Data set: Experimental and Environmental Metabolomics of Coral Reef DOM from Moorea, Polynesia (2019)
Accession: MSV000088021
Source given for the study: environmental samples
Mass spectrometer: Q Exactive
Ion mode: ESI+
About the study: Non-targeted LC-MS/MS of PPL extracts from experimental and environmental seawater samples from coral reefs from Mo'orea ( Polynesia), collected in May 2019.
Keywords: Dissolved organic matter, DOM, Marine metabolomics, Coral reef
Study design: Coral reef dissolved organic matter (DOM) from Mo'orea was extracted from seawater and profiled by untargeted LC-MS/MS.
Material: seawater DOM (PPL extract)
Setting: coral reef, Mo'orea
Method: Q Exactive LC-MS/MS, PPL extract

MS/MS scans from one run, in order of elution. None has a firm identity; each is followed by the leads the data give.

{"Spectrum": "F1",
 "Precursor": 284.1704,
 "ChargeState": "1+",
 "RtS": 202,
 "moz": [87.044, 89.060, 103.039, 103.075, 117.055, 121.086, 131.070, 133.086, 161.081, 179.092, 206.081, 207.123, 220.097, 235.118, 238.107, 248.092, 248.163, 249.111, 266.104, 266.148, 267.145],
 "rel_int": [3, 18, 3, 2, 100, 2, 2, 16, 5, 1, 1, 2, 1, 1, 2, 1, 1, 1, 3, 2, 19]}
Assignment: [M+NH4]+ of C11H22O7; best candidate, uncertain: COC(=O)COCCOCCOCCOCCO. Estimated probability 0.69.
Annotated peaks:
267.145 C11H23O7+ (loss of NH3)
133.086 C6H13O3+
117.055 C5H9O3+
89.060 C4H9O2+
Structure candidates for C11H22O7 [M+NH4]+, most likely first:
COC(=O)COCCOCCOCCOCCO 69%
something else 31%

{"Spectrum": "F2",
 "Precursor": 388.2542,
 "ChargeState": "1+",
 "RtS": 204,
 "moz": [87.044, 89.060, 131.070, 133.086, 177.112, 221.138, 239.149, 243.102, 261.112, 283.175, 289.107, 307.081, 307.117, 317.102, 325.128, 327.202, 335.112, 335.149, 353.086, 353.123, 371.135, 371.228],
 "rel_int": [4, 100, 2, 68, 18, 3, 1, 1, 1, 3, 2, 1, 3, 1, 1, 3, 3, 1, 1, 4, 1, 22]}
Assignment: Likely Octaethylene glycol, OCCOCCOCCOCCOCCOCCOCCOCCO (C16H34O9, [M+NH4]+). Estimated probability 0.90.
Annotated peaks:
371.228 C16H35O9+ (loss of NH3)
177.112 C8H17O4+
133.086 C6H13O3+
89.060 C4H9O2+
87.044 C4H7O2+
Structure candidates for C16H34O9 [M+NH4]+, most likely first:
Octaethylene glycol, OCCOCCOCCOCCOCCOCCOCCOCCO 90%
something else 10%

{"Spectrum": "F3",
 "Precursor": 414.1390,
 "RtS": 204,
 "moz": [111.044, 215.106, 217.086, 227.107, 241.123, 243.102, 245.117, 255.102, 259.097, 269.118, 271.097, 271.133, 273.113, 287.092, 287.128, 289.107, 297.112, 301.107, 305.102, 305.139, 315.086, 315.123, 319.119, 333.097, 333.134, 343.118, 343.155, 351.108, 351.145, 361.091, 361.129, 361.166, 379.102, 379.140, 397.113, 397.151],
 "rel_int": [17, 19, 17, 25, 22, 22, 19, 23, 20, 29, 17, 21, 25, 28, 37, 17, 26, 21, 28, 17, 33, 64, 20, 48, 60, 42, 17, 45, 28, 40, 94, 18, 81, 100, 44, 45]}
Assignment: C18H24NO10+; most likely C18H20O10 as [M+NH4]+. No structure assigned. Estimated probability 0.92.
Annotated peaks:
397.113 C18H21O10+ (loss of NH3)
379.102 C18H19O9+ (loss of H2O + NH3)
361.091 C18H17O8+ (loss of 2 H2O + NH3)
351.108 C17H19O8+ (loss of CH5NO2)
333.097 C17H17O7+ (loss of CH7NO3)
319.119 C17H19O6+ (loss of CH5NO4)
315.086 C17H15O6+ (loss of CH9NO4)
305.139 C17H21O5+
305.102 C16H17O6+
301.107 C17H17O5+
289.107 C16H17O5+
287.128 C17H19O4+
287.092 C16H15O5+
273.113 C16H17O4+
271.133 C17H19O3+
271.097 C16H15O4+
269.118 C17H17O3+
259.097 C15H15O4+
255.102 C16H15O3+
245.117 C15H17O3+
243.102 C15H15O3+
241.123 C16H17O2+
227.107 C15H15O2+
217.086 C13H13O3+
215.106 C14H15O2+
111.044 C6H7O2+

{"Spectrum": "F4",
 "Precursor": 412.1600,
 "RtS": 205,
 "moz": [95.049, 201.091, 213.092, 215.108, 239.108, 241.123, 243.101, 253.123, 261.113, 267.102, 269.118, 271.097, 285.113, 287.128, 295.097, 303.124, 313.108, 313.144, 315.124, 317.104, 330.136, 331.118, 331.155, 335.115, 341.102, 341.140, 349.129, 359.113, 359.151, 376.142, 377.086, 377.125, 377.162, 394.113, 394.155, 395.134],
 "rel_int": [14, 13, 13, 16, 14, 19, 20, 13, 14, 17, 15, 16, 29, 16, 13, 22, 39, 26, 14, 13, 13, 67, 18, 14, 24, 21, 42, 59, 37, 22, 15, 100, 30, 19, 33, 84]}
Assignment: C19H26NO9+; most likely C19H22O9 as [M+NH4]+. No structure assigned. Estimated probability 0.89.
Annotated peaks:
395.134 C19H23O9+ (loss of NH3)
359.113 C19H19O7+ (loss of 2 H2O + NH3)
349.129 C18H21O7+ (loss of CH5NO2)
341.102 C19H17O6+ (loss of H9NO3)
331.118 C18H19O6+ (loss of CH7NO3)
315.124 C18H19O5+ (loss of CH7NO4)
313.108 C18H17O5+ (loss of CH9NO4)
303.124 C17H19O5+
295.097 C18H15O4+
287.128 C17H19O4+
285.113 C17H17O4+
271.097 C16H15O4+
269.118 C17H17O3+
267.102 C17H15O3+
261.113 C15H17O4+
253.123 C17H17O2+
243.101 C15H15O3+
241.123 C16H17O2+
215.108 C14H15O2+
213.092 C14H13O2+
201.091 C13H13O2+
95.049 C6H7O+

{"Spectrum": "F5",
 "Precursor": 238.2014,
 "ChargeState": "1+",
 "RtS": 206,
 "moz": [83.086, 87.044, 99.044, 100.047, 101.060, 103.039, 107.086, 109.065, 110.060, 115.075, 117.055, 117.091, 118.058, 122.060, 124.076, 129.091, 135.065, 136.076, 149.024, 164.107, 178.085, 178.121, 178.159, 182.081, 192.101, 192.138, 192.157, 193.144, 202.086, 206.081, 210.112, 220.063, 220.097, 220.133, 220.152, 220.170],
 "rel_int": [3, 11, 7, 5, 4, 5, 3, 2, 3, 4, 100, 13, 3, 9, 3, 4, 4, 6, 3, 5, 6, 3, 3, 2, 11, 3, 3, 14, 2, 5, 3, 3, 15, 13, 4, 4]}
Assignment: C11H28NO4+; most likely C11H24O4 as [M+NH4]+. No structure assigned. A better scan would help confirm this. Estimated probability 0.76.
Annotated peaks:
193.144 C9H21O4+ (loss of C2H7N)
117.091 C6H13O2+
117.055 C5H9O3+
115.075 C6H11O2+
103.039 C4H7O3+
101.060 C5H9O2+
99.044 C5H7O2+
87.044 C4H7O2+

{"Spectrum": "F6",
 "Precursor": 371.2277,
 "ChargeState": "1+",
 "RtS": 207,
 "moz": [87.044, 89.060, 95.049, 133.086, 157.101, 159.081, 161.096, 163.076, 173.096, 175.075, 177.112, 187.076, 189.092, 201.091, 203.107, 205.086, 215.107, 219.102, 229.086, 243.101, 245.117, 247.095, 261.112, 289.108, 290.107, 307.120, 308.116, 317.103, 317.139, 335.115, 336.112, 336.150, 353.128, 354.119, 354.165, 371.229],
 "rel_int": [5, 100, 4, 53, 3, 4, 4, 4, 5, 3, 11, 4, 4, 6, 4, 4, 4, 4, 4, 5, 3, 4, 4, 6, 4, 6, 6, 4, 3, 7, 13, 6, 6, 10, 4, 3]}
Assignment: [M+H]+ of C16H34O9; best candidate, uncertain: Octaethylene glycol, OCCOCCOCCOCCOCCOCCOCCOCCO. Estimated probability 0.64.
Annotated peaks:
371.229 C16H35O9+ (precursor)
203.107 C13H15O2+
201.091 C13H13O2+
177.112 C8H17O4+
173.096 C12H13O+
163.076 C10H11O2+
133.086 C6H13O3+
89.060 C4H9O2+
87.044 C4H7O2+
Structure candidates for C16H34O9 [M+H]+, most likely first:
Octaethylene glycol, OCCOCCOCCOCCOCCOCCOCCOCCO 64%
something else 36%

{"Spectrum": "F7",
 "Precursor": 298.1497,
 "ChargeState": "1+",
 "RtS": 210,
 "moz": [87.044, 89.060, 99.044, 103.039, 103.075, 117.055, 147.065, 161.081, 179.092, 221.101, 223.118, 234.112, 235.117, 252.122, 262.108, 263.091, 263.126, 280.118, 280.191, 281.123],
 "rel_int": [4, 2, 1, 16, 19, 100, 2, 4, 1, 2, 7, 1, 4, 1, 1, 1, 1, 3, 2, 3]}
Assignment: [M+NH4]+ of C11H20O8; best candidate, uncertain: COC(=O)COCCOCCOCCOCC(=O)O. Estimated probability 0.57.
Annotated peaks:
223.118 C9H19O6+ (loss of C2H5NO2)
161.081 C7H13O4+
117.055 C5H9O3+
103.075 C5H11O2+
103.039 C4H7O3+
87.044 C4H7O2+
Structure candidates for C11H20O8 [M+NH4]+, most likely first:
COC(=O)COCCOCCOCCOCC(=O)O 57%
something else 43%

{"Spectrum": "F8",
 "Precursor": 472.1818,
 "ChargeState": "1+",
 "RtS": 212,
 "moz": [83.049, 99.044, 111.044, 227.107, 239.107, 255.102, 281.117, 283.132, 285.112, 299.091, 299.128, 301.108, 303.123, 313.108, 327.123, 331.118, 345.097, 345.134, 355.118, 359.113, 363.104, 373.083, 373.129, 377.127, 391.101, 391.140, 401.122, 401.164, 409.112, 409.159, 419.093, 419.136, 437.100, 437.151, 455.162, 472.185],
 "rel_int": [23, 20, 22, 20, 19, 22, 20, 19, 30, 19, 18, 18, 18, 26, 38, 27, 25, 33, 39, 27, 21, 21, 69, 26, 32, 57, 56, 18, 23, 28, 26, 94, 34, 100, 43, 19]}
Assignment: Ion formula C21H30NO11+; adduct and structure open. Estimated probability 1.00.
Annotated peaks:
472.185 C21H30NO11+ (precursor)
409.159 C16H27NO11+•
401.122 C21H21O8+ (loss of H9NO3)
391.140 C20H23O8+ (loss of CH7NO3)
373.129 C20H21O7+ (loss of CH9NO4)
359.113 C19H19O7+
355.118 C20H19O6+
345.134 C19H21O6+
345.097 C18H17O7+
331.118 C18H19O6+
327.123 C19H19O5+
313.108 C18H17O5+
303.123 C17H19O5+
299.128 C18H19O4+
281.117 C18H17O3+
255.102 C16H15O3+
239.107 C16H15O2+
227.107 C15H15O2+
111.044 C6H7O2+
99.044 C5H7O2+
83.049 C5H7O+

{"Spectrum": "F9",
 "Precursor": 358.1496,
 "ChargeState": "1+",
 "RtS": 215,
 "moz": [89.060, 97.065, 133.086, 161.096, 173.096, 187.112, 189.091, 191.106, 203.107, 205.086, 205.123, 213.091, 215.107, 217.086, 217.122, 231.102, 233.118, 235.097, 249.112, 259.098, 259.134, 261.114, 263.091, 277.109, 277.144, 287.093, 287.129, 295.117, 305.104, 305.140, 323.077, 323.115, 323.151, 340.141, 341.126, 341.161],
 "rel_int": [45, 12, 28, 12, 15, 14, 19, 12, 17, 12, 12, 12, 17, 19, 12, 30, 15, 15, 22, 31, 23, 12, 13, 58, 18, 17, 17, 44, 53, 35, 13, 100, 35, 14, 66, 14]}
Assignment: Ion formula C16H24NO8+; adduct and structure open. A better scan would help confirm this.

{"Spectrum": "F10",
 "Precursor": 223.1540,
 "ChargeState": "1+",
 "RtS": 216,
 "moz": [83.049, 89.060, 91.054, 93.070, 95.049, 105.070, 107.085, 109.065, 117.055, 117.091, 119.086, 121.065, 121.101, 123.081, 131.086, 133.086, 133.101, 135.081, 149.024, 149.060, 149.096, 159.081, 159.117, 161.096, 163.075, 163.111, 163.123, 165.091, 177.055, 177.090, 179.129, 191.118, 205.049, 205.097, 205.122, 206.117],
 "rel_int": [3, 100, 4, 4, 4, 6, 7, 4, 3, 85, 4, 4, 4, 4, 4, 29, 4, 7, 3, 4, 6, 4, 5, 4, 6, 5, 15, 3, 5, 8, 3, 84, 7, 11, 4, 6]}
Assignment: By mass alone: 163.123 C10H15N2+, 133.086 C6H13O3+, 117.091 C6H13O2+, 89.060 C4H9O2+. Often a marker: 133.086 (polyethylene glycol unit), 89.060 (polyethylene glycol unit); isomers are possible.

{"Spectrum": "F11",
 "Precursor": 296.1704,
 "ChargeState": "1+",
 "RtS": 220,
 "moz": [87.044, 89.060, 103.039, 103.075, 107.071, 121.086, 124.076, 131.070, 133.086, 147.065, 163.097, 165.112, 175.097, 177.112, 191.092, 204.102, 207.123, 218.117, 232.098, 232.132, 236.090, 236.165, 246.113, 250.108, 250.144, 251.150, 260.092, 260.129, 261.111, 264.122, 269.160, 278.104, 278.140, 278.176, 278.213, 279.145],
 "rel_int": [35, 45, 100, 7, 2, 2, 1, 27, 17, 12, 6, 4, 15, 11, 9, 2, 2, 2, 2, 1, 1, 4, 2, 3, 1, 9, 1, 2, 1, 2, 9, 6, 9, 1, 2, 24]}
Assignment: [M+NH4]+ of C12H22O7; best candidate, uncertain: 1,4,7,10,13,16-hexaoxacyclooctadecan-2-one, O=C1COCCOCCOCCOCCOCCO1. Estimated probability 0.66.
Annotated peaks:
279.145 C12H23O7+ (loss of NH3)
269.160 C11H25O7+ (loss of HCN)
251.150 C11H23O6+ (loss of CH3NO)
191.092 C8H15O5+
177.112 C8H17O4+
175.097 C8H15O4+
165.112 C7H17O4+
163.097 C7H15O4+
147.065 C6H11O4+
133.086 C6H13O3+
131.070 C6H11O3+
103.075 C5H11O2+
103.039 C4H7O3+
89.060 C4H9O2+
87.044 C4H7O2+
Structure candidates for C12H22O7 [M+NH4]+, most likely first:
1,4,7,10,13,16-hexaoxacyclooctadecan-2-one, O=C1COCCOCCOCCOCCOCCO1 66%
something else 34%

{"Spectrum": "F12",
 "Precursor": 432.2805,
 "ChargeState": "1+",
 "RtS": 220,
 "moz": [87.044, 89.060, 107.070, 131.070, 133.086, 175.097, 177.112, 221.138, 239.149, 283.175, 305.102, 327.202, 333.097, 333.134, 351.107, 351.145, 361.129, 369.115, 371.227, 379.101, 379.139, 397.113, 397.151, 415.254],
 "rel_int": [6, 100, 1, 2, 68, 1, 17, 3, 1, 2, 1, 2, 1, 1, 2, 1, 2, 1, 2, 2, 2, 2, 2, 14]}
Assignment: Likely Nonaethylene glycol, OCCOCCOCCOCCOCCOCCOCCOCCOCCO (C18H38O10, [M+NH4]+). Estimated probability 0.88.
Annotated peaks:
415.254 C18H39O10+ (loss of NH3)
177.112 C8H17O4+
133.086 C6H13O3+
89.060 C4H9O2+
87.044 C4H7O2+
Structure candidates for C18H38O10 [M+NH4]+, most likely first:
Nonaethylene glycol, OCCOCCOCCOCCOCCOCCOCCOCCOCCO 88%
something else 12%

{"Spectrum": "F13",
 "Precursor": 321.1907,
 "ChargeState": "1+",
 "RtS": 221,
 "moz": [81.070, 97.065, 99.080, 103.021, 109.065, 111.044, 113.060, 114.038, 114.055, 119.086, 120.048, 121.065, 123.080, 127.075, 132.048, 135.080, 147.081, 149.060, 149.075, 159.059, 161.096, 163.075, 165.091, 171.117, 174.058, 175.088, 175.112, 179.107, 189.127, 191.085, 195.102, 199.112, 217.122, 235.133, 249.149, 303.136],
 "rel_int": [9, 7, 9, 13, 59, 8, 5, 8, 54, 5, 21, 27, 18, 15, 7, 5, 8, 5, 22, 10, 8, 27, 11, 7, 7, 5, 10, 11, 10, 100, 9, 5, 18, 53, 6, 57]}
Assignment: Best ion formula, uncertain: C15H29O7+. A better scan would help confirm this.

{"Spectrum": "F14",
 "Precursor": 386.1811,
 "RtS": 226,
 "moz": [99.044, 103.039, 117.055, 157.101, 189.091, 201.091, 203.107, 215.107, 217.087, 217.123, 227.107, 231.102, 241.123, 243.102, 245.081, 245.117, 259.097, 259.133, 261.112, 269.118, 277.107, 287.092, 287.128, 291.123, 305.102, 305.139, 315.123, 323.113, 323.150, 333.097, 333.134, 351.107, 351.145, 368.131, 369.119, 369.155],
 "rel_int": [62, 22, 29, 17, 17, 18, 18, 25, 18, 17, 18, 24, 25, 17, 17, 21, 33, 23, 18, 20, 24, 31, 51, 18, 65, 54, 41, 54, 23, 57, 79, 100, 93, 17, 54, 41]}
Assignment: C18H28NO8+; most likely C18H24O8 as [M+NH4]+. No structure assigned. Estimated probability 0.98.
Annotated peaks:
369.155 C18H25O8+ (loss of NH3)
351.145 C18H23O7+ (loss of H2O + NH3)
333.134 C18H21O6+ (loss of 2 H2O + NH3)
323.150 C17H23O6+ (loss of CH5NO2)
323.113 C16H19O7+ (loss of C2H9NO)
315.123 C18H19O5+ (loss of H9NO3)
305.139 C17H21O5+ (loss of CH7NO3)
305.102 C16H17O6+ (loss of C2H11NO2)
291.123 C16H19O5+ (loss of C2H9NO3)
287.128 C17H19O4+ (loss of CH9NO4)
287.092 C16H15O5+ (loss of C2H13NO3)
277.107 C15H17O5+
269.118 C17H17O3+
261.112 C15H17O4+
259.133 C16H19O3+
259.097 C15H15O4+
245.117 C15H17O3+
243.102 C15H15O3+
241.123 C16H17O2+
227.107 C15H15O2+
217.123 C14H17O2+
203.107 C13H15O2+
201.091 C13H13O2+
189.091 C12H13O2+
157.101 C12H13+
117.055 C5H9O3+
103.039 C4H7O3+
99.044 C5H7O2+

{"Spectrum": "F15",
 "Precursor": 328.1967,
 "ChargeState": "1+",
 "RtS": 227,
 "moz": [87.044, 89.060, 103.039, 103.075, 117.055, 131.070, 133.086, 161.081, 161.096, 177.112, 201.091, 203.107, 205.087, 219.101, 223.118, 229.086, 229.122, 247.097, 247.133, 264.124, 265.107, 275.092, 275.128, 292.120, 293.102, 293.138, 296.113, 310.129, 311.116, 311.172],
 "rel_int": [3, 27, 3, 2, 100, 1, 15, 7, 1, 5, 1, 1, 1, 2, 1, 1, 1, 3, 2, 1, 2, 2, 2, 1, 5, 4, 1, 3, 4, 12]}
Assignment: Tentatively COC(=O)COCCOCCOCCOCCOCCO or a related isomer (C13H26O8, [M+NH4]+). Estimated probability 0.52.
Annotated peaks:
177.112 C8H17O4+
161.081 C7H13O4+
133.086 C6H13O3+
117.055 C5H9O3+
89.060 C4H9O2+
Structure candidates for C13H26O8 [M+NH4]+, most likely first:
COC(=O)COCCOCCOCCOCCOCCO 24%
something else 76%

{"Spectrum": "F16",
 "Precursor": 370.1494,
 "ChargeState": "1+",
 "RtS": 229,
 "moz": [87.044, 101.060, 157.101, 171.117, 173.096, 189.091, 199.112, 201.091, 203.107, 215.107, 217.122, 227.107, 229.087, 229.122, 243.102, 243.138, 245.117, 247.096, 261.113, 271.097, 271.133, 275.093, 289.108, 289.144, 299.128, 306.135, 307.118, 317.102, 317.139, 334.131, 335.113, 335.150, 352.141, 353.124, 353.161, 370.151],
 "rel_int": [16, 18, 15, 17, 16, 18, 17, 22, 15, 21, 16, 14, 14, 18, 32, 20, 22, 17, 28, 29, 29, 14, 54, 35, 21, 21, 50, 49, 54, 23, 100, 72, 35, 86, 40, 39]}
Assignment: C17H24NO8+; most likely C17H20O8 as [M+NH4]+. No structure assigned. Estimated probability 0.88.
Annotated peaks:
370.151 C17H24NO8+ (precursor)
353.124 C17H21O8+ (loss of NH3)
335.113 C17H19O7+ (loss of H2O + NH3)
317.102 C17H17O6+ (loss of 2 H2O + NH3)
307.118 C16H19O6+ (loss of CH5NO2)
289.108 C16H17O5+ (loss of CH7NO3)
271.097 C16H15O4+ (loss of CH9NO4)
261.113 C15H17O4+
247.096 C14H15O4+
245.117 C15H17O3+
243.138 C16H19O2+
243.102 C15H15O3+
229.122 C15H17O2+
229.087 C14H13O3+
227.107 C15H15O2+
217.122 C14H17O2+
215.107 C14H15O2+
203.107 C13H15O2+
201.091 C13H13O2+
199.112 C14H15O+
189.091 C12H13O2+
173.096 C12H13O+
171.117 C13H15+
157.101 C12H13+
101.060 C5H9O2+
87.044 C4H7O2+
